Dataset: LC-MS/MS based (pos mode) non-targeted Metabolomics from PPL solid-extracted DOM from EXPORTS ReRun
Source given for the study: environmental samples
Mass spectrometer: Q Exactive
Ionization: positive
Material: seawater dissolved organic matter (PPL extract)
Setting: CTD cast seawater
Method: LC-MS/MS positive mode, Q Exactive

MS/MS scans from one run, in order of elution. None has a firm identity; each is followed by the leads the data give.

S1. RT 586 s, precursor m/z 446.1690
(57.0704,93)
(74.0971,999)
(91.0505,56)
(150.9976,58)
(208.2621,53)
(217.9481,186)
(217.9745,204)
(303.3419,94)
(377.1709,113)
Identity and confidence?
Fragments with one fitting formula: 74.0971 C4H12N+, 57.0704 C4H9+.

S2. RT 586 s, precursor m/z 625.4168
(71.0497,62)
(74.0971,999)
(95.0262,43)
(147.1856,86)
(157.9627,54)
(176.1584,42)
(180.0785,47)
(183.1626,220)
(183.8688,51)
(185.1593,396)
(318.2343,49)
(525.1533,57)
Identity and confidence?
Fragments with one fitting formula: 74.0971 C4H12N+, 71.0497 C4H7O+.

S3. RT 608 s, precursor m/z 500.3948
(57.0705,152) <C4H9+>
(74.0970,999) <C4H12N+>
(95.0858,64) <C7H11+>
(219.7774,178)
(236.1495,90) <C10H22NO5+>
Best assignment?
Tentative composition C28H54NO6+.
Structure candidates for C28H50O6 [M+NH4]+, most likely first: CCCCCCCCCOCCCCCCCC=C1CC(CO)(COC(=O)C(C)(C)C)OC1=O, p=15% | not listed, p=85%

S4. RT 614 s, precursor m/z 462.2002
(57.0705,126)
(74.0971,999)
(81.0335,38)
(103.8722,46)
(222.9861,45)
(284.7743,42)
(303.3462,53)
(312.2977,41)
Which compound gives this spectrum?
Fragments with one fitting formula: 74.0971 C4H12N+, 57.0705 C4H9+.

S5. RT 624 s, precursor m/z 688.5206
(51.0535,47)
(57.0705,301) <C4H9+>
(71.0862,288) <C5H11+>
(73.0474,50)
(73.0653,97) <C4H9O+>
(74.0969,175)
(85.1013,133) <C6H13+>
(87.0444,117) <C4H7O2+>
(89.0602,999) <C4H9O2+>
(97.0245,46)
(117.0907,59) <C6H13O2+>
(133.0861,375) <C6H13O3+>
(160.8552,47)
(177.1111,95)
(219.1817,47)
(303.3343,90)
(303.7722,46)
(414.8787,49)
(428.2025,53)
(563.8363,61)
What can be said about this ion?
[M+NH4]+ of C34H70O12; a weak lead is CCCCCCCCCCCCOCCOCCOCCOCCOCCOCCOCCOCCOCCOCCOCCO or something close to it. Likely class: Organooxygen compounds.
Structure candidates for C34H70O12 [M+NH4]+, most likely first: CCCCCCCCCCCCOCCOCCOCCOCCOCCOCCOCCOCCOCCOCCOCCO, p=55% | not listed, p=45%

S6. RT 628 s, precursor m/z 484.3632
(57.0705,101) <C4H9+>
(74.0970,999) <C4H12N+>
(80.9483,61)
(83.8842,42)
(124.0224,47)
(147.0750,57)
(432.8440,54)
Annotation?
Tentative composition C27H50NO6+. Another ion of the same compound would help confirm this.

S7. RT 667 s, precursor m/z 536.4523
(57.0705,100) <C4H9+>
(74.0971,999) <C4H12N+>
(86.9068,69)
(158.0409,62)
(299.0635,76)
(347.3282,72)
What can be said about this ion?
Tentative composition C29H62NO7+. Another ion of the same compound would help confirm this.

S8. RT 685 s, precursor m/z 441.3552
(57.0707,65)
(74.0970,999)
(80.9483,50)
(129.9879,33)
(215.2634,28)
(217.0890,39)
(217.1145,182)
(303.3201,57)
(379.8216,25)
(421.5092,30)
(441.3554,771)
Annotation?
Ion formula C24H50NaO5+; adduct and structure open. Another ion of the same compound would help confirm this. Some main peaks are unassigned, so the spectrum may be mixed.

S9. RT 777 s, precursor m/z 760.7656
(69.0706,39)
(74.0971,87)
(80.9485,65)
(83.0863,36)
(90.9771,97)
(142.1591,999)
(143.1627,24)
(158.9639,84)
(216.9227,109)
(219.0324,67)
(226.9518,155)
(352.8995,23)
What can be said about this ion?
Fragments with one fitting formula: 142.1591 C9H20N+, 74.0971 C4H12N+.

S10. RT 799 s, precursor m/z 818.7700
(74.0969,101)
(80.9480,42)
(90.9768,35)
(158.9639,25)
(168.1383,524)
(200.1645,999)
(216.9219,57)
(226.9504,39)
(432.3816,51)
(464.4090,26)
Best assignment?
Fragments with one fitting formula: 168.1383 C10H18NO+, 74.0969 C4H12N+.
